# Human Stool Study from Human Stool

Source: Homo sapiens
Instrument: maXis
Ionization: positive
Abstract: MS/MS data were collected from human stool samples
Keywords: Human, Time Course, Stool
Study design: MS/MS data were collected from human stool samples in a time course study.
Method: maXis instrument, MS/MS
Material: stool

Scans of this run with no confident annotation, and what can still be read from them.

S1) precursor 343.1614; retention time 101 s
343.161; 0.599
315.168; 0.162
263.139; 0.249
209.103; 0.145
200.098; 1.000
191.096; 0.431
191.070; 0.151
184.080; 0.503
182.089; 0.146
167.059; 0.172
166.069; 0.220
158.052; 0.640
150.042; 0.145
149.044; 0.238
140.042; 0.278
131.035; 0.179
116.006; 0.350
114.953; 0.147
The ion is C17H24N2NaO4+. This ion alone may not settle the call.

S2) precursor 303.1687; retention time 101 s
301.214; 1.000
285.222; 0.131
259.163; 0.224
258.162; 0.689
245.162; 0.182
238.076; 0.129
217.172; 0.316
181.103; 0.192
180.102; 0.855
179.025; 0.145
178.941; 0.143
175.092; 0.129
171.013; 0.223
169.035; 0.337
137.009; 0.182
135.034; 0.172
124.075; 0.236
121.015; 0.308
Ion formula probably C17H23N2O3+. This ion alone may not settle the call. Much of the strong signal is not assigned to this ion.

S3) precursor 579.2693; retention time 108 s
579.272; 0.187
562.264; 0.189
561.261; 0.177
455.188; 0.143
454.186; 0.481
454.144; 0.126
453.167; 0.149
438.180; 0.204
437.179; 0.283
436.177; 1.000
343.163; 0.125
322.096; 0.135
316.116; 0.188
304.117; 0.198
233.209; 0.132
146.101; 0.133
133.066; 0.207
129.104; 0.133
Precursor loses H2O to 561.261. Formula candidates: C32H39N2O8+ (88% of fragment height). If right, neutral C32H38N2O8, [M+H]+. If C32H39N2O8+: main product ions: 561.261 C32H37N2O7+, 454.186 C25H28NO7+, 436.177 C25H26NO6+, 343.163 C19H23N2O4+, 316.116 C17H18NO5+, 304.117 C16H18NO5+, 233.209 C13H29O3+, 133.066 C9H9O+, 129.104 C6H13N2O+.

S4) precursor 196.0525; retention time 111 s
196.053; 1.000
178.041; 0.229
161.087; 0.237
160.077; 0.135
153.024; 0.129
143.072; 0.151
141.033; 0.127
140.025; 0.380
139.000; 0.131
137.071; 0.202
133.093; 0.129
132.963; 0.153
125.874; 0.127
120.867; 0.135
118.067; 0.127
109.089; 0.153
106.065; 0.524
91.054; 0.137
C10H11ClNO+; most likely C10H10ClNO as [M+H]+. No structure assigned.

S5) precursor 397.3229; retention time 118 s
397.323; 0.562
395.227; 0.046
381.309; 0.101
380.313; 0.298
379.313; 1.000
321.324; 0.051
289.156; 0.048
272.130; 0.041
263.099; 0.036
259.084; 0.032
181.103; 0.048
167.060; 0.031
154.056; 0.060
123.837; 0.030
Precursor loses H2O to 379.313. Formula candidates: C26H41N2O+ (32% of fragment height).

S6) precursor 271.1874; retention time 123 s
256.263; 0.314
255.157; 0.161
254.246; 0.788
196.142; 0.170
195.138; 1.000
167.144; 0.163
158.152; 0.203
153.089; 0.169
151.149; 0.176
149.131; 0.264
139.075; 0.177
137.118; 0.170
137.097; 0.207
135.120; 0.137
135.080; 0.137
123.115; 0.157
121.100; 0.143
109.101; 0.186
Low-mass fragments fit 151.149 C11H19+.

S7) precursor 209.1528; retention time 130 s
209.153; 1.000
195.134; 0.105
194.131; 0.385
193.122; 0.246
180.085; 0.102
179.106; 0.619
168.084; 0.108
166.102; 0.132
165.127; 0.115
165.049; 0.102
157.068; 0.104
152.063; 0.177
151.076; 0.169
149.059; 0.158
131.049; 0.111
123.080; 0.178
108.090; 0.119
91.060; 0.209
Ion formula probably C13H21O2+.

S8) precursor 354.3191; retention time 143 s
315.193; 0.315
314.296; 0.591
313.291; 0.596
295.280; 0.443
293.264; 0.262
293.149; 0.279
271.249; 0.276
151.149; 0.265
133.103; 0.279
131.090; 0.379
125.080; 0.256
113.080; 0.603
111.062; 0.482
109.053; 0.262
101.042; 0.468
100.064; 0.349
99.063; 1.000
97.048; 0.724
Low-mass fragments fit 151.149 C11H19+.

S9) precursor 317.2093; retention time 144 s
317.210; 1.000 C20H29O3+ (precursor)
315.226; 0.182
315.193; 0.368
301.213; 0.214
299.200; 0.512 C20H27O2+ loss of H2O
229.155; 0.181
217.123; 0.267 C14H17O2+
213.164; 0.217 C16H21+
213.129; 0.236 C15H17O+
187.112; 0.405 C13H15O+
175.078; 0.244
171.118; 0.198 C13H15+
171.082; 0.185 C12H11O+
161.059; 0.184 C10H9O2+
159.118; 0.194 C12H15+
159.080; 0.316 C11H11O+
143.086; 0.212 C11H11+
133.103; 0.280 C10H13+
C20H29O3+; most likely C20H28O3 as [M+H]+. No structure assigned. Confidence 0.75.
Ranked candidates for C20H28O3 [M+H]+: 5,6-epoxyretinoate, CC(C=CC12OC1(C)CCCC2(C)C)=CC=CC(C)=CC(=O)O, p=0.24; something else, p=0.76

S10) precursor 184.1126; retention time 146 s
184.112; 0.393 C13H14N+ (precursor)
182.096; 0.046
170.092; 0.079
169.089; 0.613
168.081; 0.241 C12H10N+ loss of CH4
167.073; 0.062
166.071; 0.044
165.069; 0.049
154.067; 0.039
141.074; 0.044
108.077; 0.060
107.074; 0.712
106.067; 1.000 C7H8N+ loss of C6H6
105.033; 0.061
98.965; 0.044
93.059; 0.077
91.056; 0.037
[M+H]+ of C13H13N; a weak lead is 4-methyl-N-phenylaniline, Cc1ccc(Nc2ccccc2)cc1 or something close to it. Likely class: Benzene and substituted derivatives. Confidence 0.52.

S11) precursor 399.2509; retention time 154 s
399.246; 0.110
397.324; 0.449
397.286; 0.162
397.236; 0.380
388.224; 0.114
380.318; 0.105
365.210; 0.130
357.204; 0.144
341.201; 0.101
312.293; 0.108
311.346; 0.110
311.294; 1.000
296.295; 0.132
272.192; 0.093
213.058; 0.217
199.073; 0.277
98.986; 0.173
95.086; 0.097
The ion is C18H40O7P+. This ion alone may not settle the call. Much of the strong signal is not assigned to this ion.

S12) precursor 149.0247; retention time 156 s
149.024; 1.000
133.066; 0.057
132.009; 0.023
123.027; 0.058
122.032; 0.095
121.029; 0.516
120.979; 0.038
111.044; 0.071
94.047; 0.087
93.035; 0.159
The ion is C8H5O3+. This scan alone may not settle the call.

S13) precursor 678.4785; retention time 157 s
678.477; 0.284 C35H68NO11+ (precursor)
662.454; 0.174 C34H64NO11+ loss of CH4
661.451; 0.220 C35H65O11+ loss of NH3
335.259; 0.160 C21H35O3+
319.222; 0.127
292.236; 0.299
291.232; 1.000 C19H31O2+
248.209; 0.192
247.205; 0.954 C17H27O+
221.136; 0.154 C10H21O5+
209.117; 0.201 C12H17O3+
191.108; 0.147 C12H15O2+
177.112; 0.585 C8H17O4+
165.091; 0.171 C10H13O2+
163.110; 0.199 C11H15O+
149.096; 0.165 C10H13O+
133.087; 0.730 C6H13O3+
121.066; 0.221 C8H9O+
C35H68NO11+; most likely C35H64O11 as [M+NH4]+. No structure assigned. Confidence 0.75.
Ranked candidates for C35H64O11 [M+NH4]+: CCCCCCCCCc1ccc(OCCOCCOCCOCCOCCOCCOCCOCCOCCOCCO)cc1, p=0.27; CCCCCCC(C)(C)c1ccc(OCCOCCOCCOCCOCCOCCOCCOCCOCCOCCO)cc1, p=0.16; CC(C)CC(C)CC(C)c1ccc(OCCOCCOCCOCCOCCOCCOCCOCCOCCOCCO)cc1, p=0.04; something else, p=0.53

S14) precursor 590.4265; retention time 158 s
573.403; 0.211 C31H57O9+ loss of NH3
447.257; 0.216 C22H39O9+
327.230; 0.189
323.254; 0.292
314.217; 0.198
313.214; 0.884 C21H29O2+
311.197; 0.292 C21H27O2+
301.146; 0.231
293.209; 0.327 C18H29O3+
292.234; 0.293
291.231; 0.956 C19H31O2+
248.210; 0.254
247.206; 1.000 C17H27O+
209.119; 0.196 C12H17O3+
177.112; 0.436
165.091; 0.375 C10H13O2+
133.087; 0.907
121.065; 0.235 C8H9O+
[M+NH4]+ of C31H56O9; a weak lead is CCCCCCCCCc1ccc(OCCOCCOCCOCCOCCOCCOCCOCCO)cc1 or something close to it. Confidence 0.52.
Ranked candidates for C31H56O9 [M+NH4]+: CCCCCCC(C)(C)c1ccc(OCCOCCOCCOCCOCCOCCOCCOCCO)cc1, p=0.19; CCCCCCCCCc1ccc(OCCOCCOCCOCCOCCOCCOCCOCCO)cc1, p=0.19; something else, p=0.62

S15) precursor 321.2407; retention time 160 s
321.239; 0.400 C18H34NaO3+ (precursor)
305.249; 0.759
287.237; 1.000
269.226; 0.744
213.164; 0.360
201.165; 0.471 C15H21+
199.148; 0.339
189.162; 0.328
187.148; 0.431
171.116; 0.364
161.133; 0.479 C12H17+
149.132; 0.518 C11H17+
145.102; 0.517 C11H13+
133.101; 0.386 C10H13+
131.086; 0.323 C10H11+
119.087; 0.328 C9H11+
107.087; 0.321 C8H11+
105.070; 0.369 C8H9+
Ion formula probably C18H34NaO3+. Confidence 0.79.
